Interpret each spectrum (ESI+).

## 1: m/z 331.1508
52.973 6
151.020 6
171.005 8
183.135 60 C9H20NaO2+
189.016 11 C8H6NaO4+
270.048 8
313.142 14 C17H22NaO4+ (H2O lost)
315.049 10
331.151 100 C17H24NaO5+ precursor
Identity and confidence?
Tentative composition C17H24NaO5+. Elutes at 4.7 min.
Possible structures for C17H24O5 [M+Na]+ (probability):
2-(5-hydroxy-7-methyloctoxy)carbonylbenzoic acid, CC(C)CC(O)CCCCOC(=O)c1ccccc1C(=O)O (0.10)
2-(1-hydroxy-7-methyloctoxy)carbonylbenzoic acid, CC(C)CCCCCC(O)OC(=O)c1ccccc1C(=O)O (0.07)
Mono-hydroxy-isononyl phthalate, CC(O)CCC(C)CCCOC(=O)c1ccccc1C(=O)O (0.06)
CCCCCC(O)CCCOC(=O)c1ccccc1C(=O)O (in silico) (0.06)
none of these (0.71)

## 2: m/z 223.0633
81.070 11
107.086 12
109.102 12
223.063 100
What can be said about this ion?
Likely inorganic or metal-containing ion. This scan alone may not settle the call. Elutes at 4.7 min.

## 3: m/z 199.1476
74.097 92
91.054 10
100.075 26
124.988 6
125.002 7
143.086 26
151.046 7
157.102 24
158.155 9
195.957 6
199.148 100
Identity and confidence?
Tentative composition C15H19+. Elutes at 4.7 min.

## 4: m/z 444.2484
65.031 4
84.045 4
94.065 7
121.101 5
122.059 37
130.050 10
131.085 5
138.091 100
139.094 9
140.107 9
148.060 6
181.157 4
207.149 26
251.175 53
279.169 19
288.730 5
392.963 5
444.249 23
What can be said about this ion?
Formula candidates: C24H34N3O5+, score 0.72. Top candidate: [M+H]+ of C24H33N3O5. Under C24H34N3O5+: peaks explained: 279.169 C15H23N2O3+, 251.175 C14H23N2O2+, 207.149 C12H19N2O+, 148.060 C5H10NO4+, 140.107 C8H14NO+, 138.091 C8H12NO+, 131.085 C10H11+, 130.050 C5H8NO3+, 122.059 C7H8NO+, 121.101 C9H13+, 94.065 C6H8N+. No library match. Elutes at 4.7 min.

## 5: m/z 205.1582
67.055 8 C5H7+
81.070 11 C6H9+
93.070 11 C7H9+
95.085 13 C7H11+
105.070 46 C8H9+
107.086 41 C8H11+ (C6H10O lost)
113.963 100
117.070 8 C9H9+ (C5H12O lost)
119.085 34 C9H11+ (C5H10O lost)
121.101 12 C9H13+ (C5H8O lost)
131.086 35 C10H11+ (C4H10O lost)
131.974 42
133.101 11 C10H13+ (C4H8O lost)
135.117 9 C10H15+ (C4H6O lost)
145.101 57 C11H13+ (C3H8O lost)
147.116 13 C11H15+ (C3H6O lost)
159.117 32 C12H15+ (C2H6O lost)
161.132 25 C12H17+ (C2H4O lost)
177.164 11 C13H21+ (CO lost)
187.147 57 C14H19+ (H2O lost)
205.159 36 C14H21O+ precursor
Which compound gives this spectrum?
Ion formula C14H21O+; adduct and structure open. Elutes at 4.7 min.

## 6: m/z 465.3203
58.054 5
74.059 4
74.909 5
85.065 13 C5H9O+
105.069 6 C8H9+
113.060 8 C6H9O2+
126.022 8
147.117 13 C11H15+
149.096 7 C10H13O+
157.101 7 C12H13+
251.180 40 C19H23+
269.189 100
287.200 67 C19H27O2+
305.211 63 C19H29O3+
306.214 6
343.890 7
389.267 8 C24H37O4+ (C3H8O2 lost)
421.065 6
447.309 31 C27H43O5+ (H2O lost)
465.322 11 C27H45O6+ precursor
Identity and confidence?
C27H45O6+; most likely C27H44O6 as [M+H]+. No structure assigned. Likely class: Steroids and steroid derivatives. Elutes at 4.7 min.
Possible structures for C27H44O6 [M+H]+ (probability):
atroviolacegenin, CC1C2C(CC3C4CC(O)C5CC(O)C(O)CC5(C)C4CCC32C)OC12CCC(CO)CO2 (0.30)
none of these (0.70)

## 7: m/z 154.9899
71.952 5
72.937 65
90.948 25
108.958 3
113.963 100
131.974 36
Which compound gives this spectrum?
Likely inorganic or metal-containing ion. Elutes at 4.7 min.

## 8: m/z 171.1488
55.055 6 C4H7+
72.045 63 C3H6NO+ (C6H13N lost)
72.937 15
83.085 22 C6H11+ (C3H8N2O lost)
88.952 7
89.071 100 C3H9N2O+ (C6H10 lost)
89.940 16
90.947 4
107.950 7
116.972 8
125.961 9
130.966 30
143.085 5
146.961 4
148.977 64
156.093 7
171.149 97 C9H19N2O+ precursor
What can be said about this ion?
Tentatively 3-Cyclohexyl-1,1-dimethylurea, CN(C)C(=O)NC1CCCCC1 (C9H18N2O, [M+H]+). Elutes at 4.8 min.
Possible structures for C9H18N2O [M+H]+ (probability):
3-Cyclohexyl-1,1-dimethylurea, CN(C)C(=O)NC1CCCCC1 (0.59)
none of these (0.41)

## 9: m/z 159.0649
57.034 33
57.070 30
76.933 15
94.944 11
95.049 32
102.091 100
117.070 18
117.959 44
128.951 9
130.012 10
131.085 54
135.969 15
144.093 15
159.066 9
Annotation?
Likely inorganic or metal-containing ion. This scan alone may not settle the call. Elutes at 4.8 min.

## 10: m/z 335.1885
55.005 3
63.063 3
122.843 3
183.139 3
317.178 46 C19H26ClN2+ (H2O lost)
328.716 3
335.188 100 C19H28ClN2O+ precursor
Best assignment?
Tentative composition C19H28ClN2O+. This scan alone may not settle the call. Elutes at 4.8 min.

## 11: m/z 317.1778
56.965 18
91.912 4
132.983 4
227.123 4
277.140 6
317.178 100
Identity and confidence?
Tentative composition C19H26ClN2+. This ion alone may not settle the call. Elutes at 4.8 min.

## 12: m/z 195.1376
57.070 60 C4H9+
58.066 15
67.054 13 C5H7+
71.952 14
72.937 14
81.070 11 C6H9+
93.070 10 C7H9+
95.085 41 C7H11+
107.085 14 C8H11+ (C4H8O2 lost)
109.101 78 C8H13+ (C4H6O2 lost)
111.080 32 C7H11O+ (C5H8O lost)
113.963 100
121.101 11 C9H13+ (C3H6O2 lost)
125.096 22 C8H13O+ (C4H6O lost)
131.974 39
135.044 47
135.117 9 C10H15+ (C2H4O2 lost)
136.047 18
139.075 21 C8H11O2+ (C4H8 lost)
149.132 37 C11H17+ (CH2O2 lost)
167.143 36 C11H19O+ (CO lost)
195.138 20 C12H19O2+ precursor
Best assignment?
C12H19O2+; most likely C12H18O2 as [M+H]+. No structure assigned. Elutes at 4.8 min.

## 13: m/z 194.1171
58.066 24 C3H8N+
71.952 6
81.070 2
107.049 2
111.968 5
112.979 1
129.979 2
135.044 72 C8H7O2+ (C3H9N lost)
194.117 100 C11H16NO2+ precursor
Annotation?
Tentatively (4-carboxyphenyl)methyl-trimethylazanium, C[N+](C)(C)Cc1ccc(C(=O)O)cc1 or a related isomer (C11H16NO2, [M]+). Elutes at 4.9 min.
Possible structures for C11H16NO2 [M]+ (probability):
(4-carboxyphenyl)methyl-trimethylazanium, C[N+](C)(C)Cc1ccc(C(=O)O)cc1 (0.50)
(3-carboxyphenyl)methyl-trimethylazanium, C[N+](C)(C)Cc1cccc(C(=O)O)c1 (0.06)
none of these (0.44)

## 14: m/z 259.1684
56.965 8
57.992 5
81.070 6 C6H9+
93.070 6 C7H9+
107.085 8 C8H11+
119.085 27 C9H11+
157.101 11 C12H13+
159.117 13 C12H15+
185.132 6 C14H17+ (C3H6O2 lost)
199.921 6
213.163 77 C16H21+ (CH2O2 lost)
224.125 30
228.047 9
239.139 6
254.025 6
259.168 100 C17H23O2+ precursor
Best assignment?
Tentative composition C17H23O2+. Elutes at 5.0 min.
Possible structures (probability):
C=C1CCC2C(OC(=O)C23CC3C)C2C(=C)CCC12 as [M+H]+ (0.08)
C=C1C(O)CCC2(C)CC3OC(=O)C4(CC4C)C3CC12 as [M+H-H2O]+ (0.06)
C=C1CCCC2(C)CC3OC(=O)C4(CC4C)C3CC12O as [M+H-H2O]+ (0.04)
none of these (0.82)

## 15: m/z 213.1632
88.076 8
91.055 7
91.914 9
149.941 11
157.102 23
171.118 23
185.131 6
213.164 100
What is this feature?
Ion formula C16H21+; adduct and structure open. This scan alone may not settle the call. Elutes at 5.0 min.

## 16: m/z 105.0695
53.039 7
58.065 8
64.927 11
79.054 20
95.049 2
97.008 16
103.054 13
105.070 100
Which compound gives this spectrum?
Ion formula C8H9+; adduct and structure open. This scan alone may not settle the call. Elutes at 5.0 min.

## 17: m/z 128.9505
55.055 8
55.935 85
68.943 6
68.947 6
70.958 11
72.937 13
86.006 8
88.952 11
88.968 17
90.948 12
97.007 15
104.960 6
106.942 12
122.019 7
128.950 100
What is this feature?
Likely inorganic or metal-containing ion. Elutes at 5.0 min.

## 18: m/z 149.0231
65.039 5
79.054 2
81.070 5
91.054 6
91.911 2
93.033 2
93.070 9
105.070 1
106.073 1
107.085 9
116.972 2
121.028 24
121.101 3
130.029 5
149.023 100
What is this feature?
Ion formula C8H5O3+; adduct and structure open. Elutes at 5.0 min.

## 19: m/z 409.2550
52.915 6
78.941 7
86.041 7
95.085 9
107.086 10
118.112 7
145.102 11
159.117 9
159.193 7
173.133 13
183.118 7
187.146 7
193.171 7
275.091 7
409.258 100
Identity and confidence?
Tentative composition C21H38NaO6+. This scan alone may not settle the call. Elutes at 5.1 min.

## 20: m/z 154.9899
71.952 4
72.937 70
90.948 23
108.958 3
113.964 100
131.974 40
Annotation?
Likely inorganic or metal-containing ion. Elutes at 5.3 min.

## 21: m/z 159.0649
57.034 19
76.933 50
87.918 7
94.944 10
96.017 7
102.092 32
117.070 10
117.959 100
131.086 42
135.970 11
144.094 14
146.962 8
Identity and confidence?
Likely inorganic or metal-containing ion. This scan alone may not settle the call. Elutes at 5.3 min.

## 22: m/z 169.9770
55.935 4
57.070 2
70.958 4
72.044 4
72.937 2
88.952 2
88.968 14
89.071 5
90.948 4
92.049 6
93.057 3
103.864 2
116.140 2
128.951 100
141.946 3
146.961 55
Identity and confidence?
Likely inorganic or metal-containing ion. Elutes at 5.3 min.

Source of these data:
Species: Mus musculus
Mass spectrometer: Q Exactive
Method: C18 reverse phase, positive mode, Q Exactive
Material: stool
Strain: C57BL/6N
Latitude and longitude as deposited: 42.06 N, 87.67 W
Sleep: ad libitum
Time: post stress
Extract: methanol-water (1:1)
Treatment: MV
Dataset: ONR Primary - Stool
